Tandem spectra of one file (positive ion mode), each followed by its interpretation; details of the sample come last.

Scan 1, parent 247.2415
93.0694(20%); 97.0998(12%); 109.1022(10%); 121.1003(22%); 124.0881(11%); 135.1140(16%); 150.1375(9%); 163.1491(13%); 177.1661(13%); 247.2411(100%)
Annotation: The ion is C18H31+. A better scan would help confirm this. RT 5.3 min.

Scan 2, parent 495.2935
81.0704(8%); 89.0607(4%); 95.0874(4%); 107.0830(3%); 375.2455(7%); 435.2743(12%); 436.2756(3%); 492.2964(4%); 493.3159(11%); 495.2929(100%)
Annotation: Best ion formula, uncertain: C25H44NaO8+. RT 5.4 min.

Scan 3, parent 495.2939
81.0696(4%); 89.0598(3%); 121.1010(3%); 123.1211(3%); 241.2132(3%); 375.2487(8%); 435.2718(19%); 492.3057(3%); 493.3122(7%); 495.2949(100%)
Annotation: Best ion formula, uncertain: C25H44NaO8+. A better scan would help confirm this. RT 5.4 min.

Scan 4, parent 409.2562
89.0602(23%); 97.1013(5%) (C7H13+); 133.0858(15%); 289.2126(6%); 295.1524(6%) (C14H24NaO5+); 349.2374(21%) (C21H33O4+ (H5NaO2 lost)); 350.2316(7%); 407.2333(4%); 407.2786(10%); 409.2559(100%) (C21H38NaO6+ (precursor))
Annotation: Best ion formula, uncertain: C21H38NaO6+. A better scan would help confirm this. Confidence 0.83. RT 5.4 min.

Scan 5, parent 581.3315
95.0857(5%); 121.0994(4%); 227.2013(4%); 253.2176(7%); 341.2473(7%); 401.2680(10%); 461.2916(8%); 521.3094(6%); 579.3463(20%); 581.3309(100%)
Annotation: Best ion formula, uncertain: C31H49O10+. RT 5.4 min.

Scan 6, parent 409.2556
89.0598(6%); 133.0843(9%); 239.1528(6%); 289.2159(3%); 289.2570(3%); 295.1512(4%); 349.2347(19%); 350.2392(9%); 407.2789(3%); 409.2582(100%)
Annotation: Best ion formula, uncertain: C21H38NaO6+. RT 5.4 min.

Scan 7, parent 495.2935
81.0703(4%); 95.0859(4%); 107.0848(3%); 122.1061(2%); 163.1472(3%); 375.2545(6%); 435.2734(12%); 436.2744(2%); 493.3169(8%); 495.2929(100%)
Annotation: Best ion formula, uncertain: C25H44NaO8+. RT 5.4 min.

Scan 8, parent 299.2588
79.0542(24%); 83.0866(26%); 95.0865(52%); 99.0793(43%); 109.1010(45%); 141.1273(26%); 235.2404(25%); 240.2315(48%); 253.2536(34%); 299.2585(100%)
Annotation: The ion is C18H35O3+. A better scan would help confirm this. RT 5.4 min.

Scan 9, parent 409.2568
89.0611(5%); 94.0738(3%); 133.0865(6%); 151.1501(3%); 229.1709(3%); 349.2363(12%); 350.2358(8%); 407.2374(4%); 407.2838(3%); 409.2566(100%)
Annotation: Best ion formula, uncertain: C21H38NaO6+. A better scan would help confirm this. RT 5.5 min.

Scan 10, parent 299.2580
81.0704(33%) (C6H9+); 83.0862(40%) (C6H11+); 97.1007(24%) (C7H13+); 111.1158(34%); 123.1162(40%) (C9H15+); 141.1274(100%) (C9H17O+); 245.2261(23%) (C18H29+ (3 H2O lost)); 253.2529(52%) (C17H33O+ (CH2O2 lost)); 263.2374(26%) (C18H31O+ (2 H2O lost)); 299.2576(88%) (C18H35O3+ (precursor))
Annotation: Likely formula C18H34O3 ([M+H]+, ion C18H35O3+). Confidence 0.87. RT 5.5 min.
Ranked candidates for C18H34O3 [M+H]+: 26% 10-Oxooctadecanoic acid, CCCCCCCCC(=O)CCCCCCCCC(=O)O | 5% FA 18:1+1O, CCCCCCCCC1OC1CCCCCCCC(=O)O | 69% other

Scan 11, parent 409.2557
92.0591(3%); 93.0707(7%) (C7H9+); 95.0837(4%); 125.1362(3%); 163.1491(4%) (C12H19+); 177.0165(3%); 349.2350(28%) (C19H34NaO4+ (C2H4O2 lost)); 350.2333(5%); 407.2788(7%); 409.2567(100%) (C21H38NaO6+ (precursor))
Annotation: Best ion formula, uncertain: C21H38NaO6+. Confidence 0.82. RT 5.5 min.

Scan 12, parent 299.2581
81.0706(25%) (C6H9+); 83.0862(35%) (C6H11+); 97.1018(42%) (C7H13+); 109.1008(26%) (C8H13+); 111.1165(28%) (C8H15+); 141.1272(100%) (C9H17O+); 253.2523(80%) (C17H33O+ (CH2O2 lost)); 263.2362(35%) (C18H31O+ (2 H2O lost)); 281.2454(28%); 299.2578(98%) (C18H35O3+ (precursor))
Annotation: Likely formula C18H34O3 ([M+H]+, ion C18H35O3+). Likely class: Fatty Acyls. Confidence 0.88. RT 5.5 min.
Ranked candidates for C18H34O3 [M+H]+: 26% 10-Oxooctadecanoic acid, CCCCCCCCC(=O)CCCCCCCCC(=O)O | 5% FA 18:1+1O, CCCCCCCCC1OC1CCCCCCCC(=O)O | 69% other

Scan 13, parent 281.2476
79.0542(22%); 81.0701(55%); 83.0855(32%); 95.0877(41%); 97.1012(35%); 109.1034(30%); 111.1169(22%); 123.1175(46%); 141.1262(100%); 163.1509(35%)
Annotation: The ion is C18H33O2+. RT 5.5 min.

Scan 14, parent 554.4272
133.0861(4%) (C6H13O3+); 255.2319(100%) (C16H31O2+); 256.2355(16%); 537.3984(5%) (C28H57O9+ (NH3 lost))
Annotation: Likely CCCCCCCCCCCCCC(=O)OCCOCCOCCOCCOCCOCCOCCO or a close isomer (C28H56O9, [M+NH4]+). Likely class: Fatty Acyls. Confidence 0.74. RT 5.7 min.
Ranked candidates for C28H56O9 [M+NH4]+: 74% CCCCCCCCCCCCCC(=O)OCCOCCOCCOCCOCCOCCOCCO | 26% other

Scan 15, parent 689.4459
89.0601(2%) (C4H9O2+); 133.0867(1%) (C6H13O3+); 171.1371(5%) (C10H19O2+); 172.1411(2%); 255.2314(2%) (C16H31O2+); 256.2396(1%); 545.3286(2%) (C26H50NaO10+); 546.3358(1%); 686.4870(1%); 689.4456(100%) (C34H66NaO12+ (precursor))
Annotation: Likely formula C34H66O12 ([M+Na]+, ion C34H66NaO12+). Confidence 0.79. RT 5.8 min.
Ranked candidates for C34H66O12 [M+Na]+: 29% CCCCCCCC(=O)OCCOCCOCCOCCOCCOCCOCCOCCOCCOC(=O)CCCCCCC | 17% CCCCC(CC)C(=O)OCCOCCOCCOCCOCCOCCOCCOCCOCCOC(=O)C(CC)CCCC | 15% CCCCCCCC(=O)OCCOCCOCCOCCOCCOCCOCCOCCOCCOC(=O)C(CC)CCCC | 39% other

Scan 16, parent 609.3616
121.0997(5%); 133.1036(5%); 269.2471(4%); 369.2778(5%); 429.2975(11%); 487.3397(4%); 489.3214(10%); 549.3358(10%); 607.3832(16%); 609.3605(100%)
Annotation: Neutral losses: C6H12O6 to 429.2975. No confident formula. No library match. RT 5.9 min.

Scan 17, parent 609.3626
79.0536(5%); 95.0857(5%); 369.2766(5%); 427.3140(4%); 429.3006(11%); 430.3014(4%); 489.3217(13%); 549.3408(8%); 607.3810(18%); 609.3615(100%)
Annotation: Neutral losses: C2H4O2 to 549.3408, C6H12O6 to 429.3006. By mass alone: 95.0857 C7H11+. No confident formula. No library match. RT 5.9 min.

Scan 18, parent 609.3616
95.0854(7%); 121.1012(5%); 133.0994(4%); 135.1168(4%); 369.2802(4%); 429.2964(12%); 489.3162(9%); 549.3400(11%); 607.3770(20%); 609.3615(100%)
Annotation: Neutral losses: C2H4O2 to 549.3400. By mass alone: 135.1168 C10H15+, 121.1012 C9H13+, 95.0854 C7H11+. No confident formula. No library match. RT 5.9 min.

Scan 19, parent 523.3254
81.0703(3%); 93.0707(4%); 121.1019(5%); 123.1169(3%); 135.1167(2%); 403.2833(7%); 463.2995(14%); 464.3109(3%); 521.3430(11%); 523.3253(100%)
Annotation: Best ion formula, uncertain: C27H48NaO8+. A better scan would help confirm this. RT 5.9 min.

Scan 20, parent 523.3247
81.0695(3%) (C6H9+); 95.0868(4%); 107.0855(2%) (C8H11+); 117.0914(4%) (C6H13O2+); 199.1314(5%) (C9H20NaO3+); 227.1986(3%); 403.2828(10%) (C23H40NaO4+); 463.3018(11%) (C25H44NaO6+ (C2H4O2 lost)); 521.3459(10%); 523.3262(100%) (C27H48NaO8+ (precursor))
Annotation: Best ion formula, uncertain: C27H48NaO8+. Confidence 0.61. RT 6.0 min.
Ranked candidates for C27H48O8 [M+Na]+: 38% 2,3-diacetyloxypropyl 12-acetyloxyoctadecanoate, CCCCCCC(CCCCCCCCCCC(=O)OCC(COC(C)=O)OC(C)=O)OC(C)=O | 62% other

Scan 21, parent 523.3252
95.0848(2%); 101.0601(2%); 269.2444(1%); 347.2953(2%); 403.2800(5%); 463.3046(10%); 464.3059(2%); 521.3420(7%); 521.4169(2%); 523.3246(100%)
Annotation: Best ion formula, uncertain: C27H48NaO8+. A better scan would help confirm this. RT 6.0 min.

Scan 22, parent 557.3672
89.0615(1%); 133.0857(1%) (C6H13O3+); 171.1373(1%) (C10H19O2+); 227.1961(1%); 255.2310(2%) (C16H31O2+); 259.2443(2%); 263.2356(1%) (C16H32NaO+); 413.2489(1%); 555.3498(2%); 557.3668(100%) (C28H54NaO9+ (precursor))
Annotation: Best ion formula, uncertain: C28H54NaO9+. Confidence 0.66. RT 6.0 min.
Ranked candidates for C28H54O9 [M+Na]+: 30% CCCCC(CC)C(=O)OCCOCCOCCOCCOCCOCCOC(=O)C(CC)CCCC | 18% CCCCCCCC(=O)OCCOCCOCCOCCOCCOCCOC(=O)CCCCCCC | 9% CCCCCCCC(=O)OCCOCCOCCOCCOCCOCCOC(=O)C(CC)CCCC | 43% other

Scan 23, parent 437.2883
89.0632(3%); 95.0777(3%); 109.1013(2%) (C8H13+); 121.0999(4%); 227.1993(2%); 317.2462(5%) (C19H34NaO2+); 377.2661(17%) (C21H38NaO4+ (C2H4O2 lost)); 379.2043(2%); 435.3100(3%); 437.2891(100%) (C23H42NaO6+ (precursor))
Annotation: Best ion formula, uncertain: C23H42NaO6+. A better scan would help confirm this. Confidence 0.82. RT 6.0 min.

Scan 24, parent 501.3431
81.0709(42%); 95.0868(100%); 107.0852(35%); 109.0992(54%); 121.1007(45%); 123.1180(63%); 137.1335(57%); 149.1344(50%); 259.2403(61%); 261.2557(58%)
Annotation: By mass alone: 121.1007 C9H13+, 107.0852 C8H11+. No confident formula. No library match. RT 6.0 min.

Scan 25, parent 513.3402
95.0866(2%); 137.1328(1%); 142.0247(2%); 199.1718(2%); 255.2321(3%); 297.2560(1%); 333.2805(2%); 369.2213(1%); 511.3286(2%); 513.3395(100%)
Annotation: The ion is C26H50NaO8+. A better scan would help confirm this. RT 6.1 min.

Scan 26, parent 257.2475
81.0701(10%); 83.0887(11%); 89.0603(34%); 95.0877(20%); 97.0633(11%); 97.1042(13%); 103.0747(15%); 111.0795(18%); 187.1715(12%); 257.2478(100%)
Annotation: The ion is C16H33O2+. RT 6.7 min.

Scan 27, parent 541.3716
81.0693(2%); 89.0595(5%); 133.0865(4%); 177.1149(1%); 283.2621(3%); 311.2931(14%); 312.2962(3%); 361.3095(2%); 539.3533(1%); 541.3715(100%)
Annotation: The ion is C28H54NaO8+. A better scan would help confirm this. RT 6.7 min.

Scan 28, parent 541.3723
87.0448(2%) (C4H7O2+); 89.0610(7%); 133.0864(9%); 177.1127(5%); 283.2622(2%); 311.2946(29%) (C20H39O2+); 312.2995(11%); 539.3554(5%); 539.8555(2%); 541.3719(100%) (C28H54NaO8+ (precursor))
Annotation: Best ion formula, uncertain: C28H54NaO8+. Confidence 0.68. RT 6.8 min.

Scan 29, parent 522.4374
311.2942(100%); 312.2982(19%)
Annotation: The ion is C28H60NO7+. Much of the strong signal is not assigned to this ion. RT 7.2 min.

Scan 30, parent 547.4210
171.1379(85%) (C10H19O2+); 172.1405(8%); 227.2004(100%) (C14H27O2+); 228.2037(13%); 311.2942(5%) (C20H39O2+)
Annotation: [M+H]+ of C30H58O8; a weak lead is CCCCCCCCCCCC(=O)OCCOCCOCCOCCOCCOC(=O)CCCCCCC or something close to it. Likely class: Glycerolipids. Confidence 0.70. RT 7.3 min.
Ranked candidates for C30H58O8 [M+H]+: 70% CCCCCCCCCCCC(=O)OCCOCCOCCOCCOCCOC(=O)CCCCCCC | 8% CCCCCCCCCCCC(=O)OCCOCCOCCOCCOCCOC(=O)C(CC)CCCC | 22% other

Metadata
Source: Homo sapiens
Instrument: maXis
Study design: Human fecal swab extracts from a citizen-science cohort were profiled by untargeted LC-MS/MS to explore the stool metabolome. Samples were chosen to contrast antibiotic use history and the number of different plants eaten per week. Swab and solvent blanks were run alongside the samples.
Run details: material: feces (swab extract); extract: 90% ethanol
Study: AMG 500 09202016
Keywords: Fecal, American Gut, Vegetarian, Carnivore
